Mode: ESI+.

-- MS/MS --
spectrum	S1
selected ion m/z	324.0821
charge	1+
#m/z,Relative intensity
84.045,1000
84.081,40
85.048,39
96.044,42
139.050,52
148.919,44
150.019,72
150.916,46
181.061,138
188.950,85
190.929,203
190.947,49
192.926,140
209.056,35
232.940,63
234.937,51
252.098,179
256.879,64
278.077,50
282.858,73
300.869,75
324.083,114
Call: Candidate ion formulas, none certain: C13H14N3O7+ 0.26. Retention 2.0 min.

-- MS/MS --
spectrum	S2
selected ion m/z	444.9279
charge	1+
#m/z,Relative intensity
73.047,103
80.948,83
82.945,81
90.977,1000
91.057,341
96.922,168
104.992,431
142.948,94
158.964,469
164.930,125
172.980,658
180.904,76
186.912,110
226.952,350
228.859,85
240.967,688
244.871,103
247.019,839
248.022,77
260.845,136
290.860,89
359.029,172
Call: Unknown. Retention 1.6 min.

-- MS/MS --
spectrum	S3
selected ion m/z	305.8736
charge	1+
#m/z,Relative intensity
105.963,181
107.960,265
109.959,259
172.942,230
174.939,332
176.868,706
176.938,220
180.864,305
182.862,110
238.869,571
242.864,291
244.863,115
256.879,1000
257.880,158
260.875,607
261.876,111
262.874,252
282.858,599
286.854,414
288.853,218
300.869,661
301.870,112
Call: Reads as inorganic or metal-containing ion. Retention 0.6 min.

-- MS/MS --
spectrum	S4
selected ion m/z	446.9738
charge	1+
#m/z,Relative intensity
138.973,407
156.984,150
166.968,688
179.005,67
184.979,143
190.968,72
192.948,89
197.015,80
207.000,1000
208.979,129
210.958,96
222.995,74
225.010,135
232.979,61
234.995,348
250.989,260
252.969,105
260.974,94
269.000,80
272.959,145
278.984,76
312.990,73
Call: Reads as inorganic or metal-containing ion. Retention 2.1 min.

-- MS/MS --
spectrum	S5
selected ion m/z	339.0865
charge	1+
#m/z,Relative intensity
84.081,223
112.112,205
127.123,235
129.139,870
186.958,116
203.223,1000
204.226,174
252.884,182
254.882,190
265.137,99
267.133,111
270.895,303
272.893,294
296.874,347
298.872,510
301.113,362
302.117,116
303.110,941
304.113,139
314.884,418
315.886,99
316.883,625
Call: Mass differences fit HCl to 303.110. By mass alone: 129.139 C7H17N2+, 127.123 C7H15N2+, 112.112 C7H14N+, 84.081 C5H10N+. Commonly read as 84.081 (lysine or pipecolate immonium), though other structures fit. Retention 1.5 min.

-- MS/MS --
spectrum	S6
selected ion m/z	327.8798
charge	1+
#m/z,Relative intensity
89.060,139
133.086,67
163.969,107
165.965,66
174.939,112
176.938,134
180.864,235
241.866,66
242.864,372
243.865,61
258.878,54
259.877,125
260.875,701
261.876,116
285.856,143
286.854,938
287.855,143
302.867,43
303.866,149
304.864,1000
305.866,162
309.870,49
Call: Reads as inorganic or metal-containing ion. Retention 0.4 min.

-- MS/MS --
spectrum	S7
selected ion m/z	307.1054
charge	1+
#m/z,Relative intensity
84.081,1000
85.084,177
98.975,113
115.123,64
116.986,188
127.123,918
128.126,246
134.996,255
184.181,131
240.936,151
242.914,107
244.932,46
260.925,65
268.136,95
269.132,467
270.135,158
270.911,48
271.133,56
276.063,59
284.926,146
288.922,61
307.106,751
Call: By mass alone: 127.123 C7H15N2+, 115.123 C6H15N2+, 84.081 C5H10N+. Commonly read as 84.081 (lysine or pipecolate immonium), though other structures fit. Retention 1.6 min.

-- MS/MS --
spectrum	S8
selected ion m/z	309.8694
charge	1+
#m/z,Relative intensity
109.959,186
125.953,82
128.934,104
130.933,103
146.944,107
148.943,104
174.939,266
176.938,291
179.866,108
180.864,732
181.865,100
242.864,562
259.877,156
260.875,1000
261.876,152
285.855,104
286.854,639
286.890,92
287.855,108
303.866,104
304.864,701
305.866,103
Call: Reads as inorganic or metal-containing ion. Retention 0.4 min.

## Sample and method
Sample origin: Viperidae (Kaznakovi's viper)
Mass spectrometer: Q Exactive
Study design: Viper venom was analysed by standard proteomics, native proteomics in buffer, and native proteomics with added zinc to test metal binding. The design compares venom prepared without buffer, with buffer, and with buffer plus zinc.
Treatment: native buffer with zinc added
Material: venom
Dataset: Testing native proteomics and metal binding on venom
Keywords: Kaznakovi's viper, venom
